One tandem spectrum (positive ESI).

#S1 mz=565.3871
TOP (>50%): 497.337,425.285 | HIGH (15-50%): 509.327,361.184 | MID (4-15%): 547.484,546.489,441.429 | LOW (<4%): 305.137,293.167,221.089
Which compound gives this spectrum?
Ion formula probably C36H53O5+. A better scan would help confirm this. Some main peaks are unassigned, so the spectrum may be mixed. Eluted at 14.9 min.

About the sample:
Source given for the study: soil microbial community
MS platform: LTQ Orbitrap Velos Pro
Study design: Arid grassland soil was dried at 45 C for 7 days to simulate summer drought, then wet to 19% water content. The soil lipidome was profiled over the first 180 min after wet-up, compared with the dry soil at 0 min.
This injection: treatment: dry soil, no rewetting; time: 0 min after wet-up; material: arid grassland soil; method: LC-MS/MS positive mode, reversed-phase lipidomics
Data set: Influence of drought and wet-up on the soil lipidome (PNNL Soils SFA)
Tags: soil lipidomics, drought, wet-up
MassIVE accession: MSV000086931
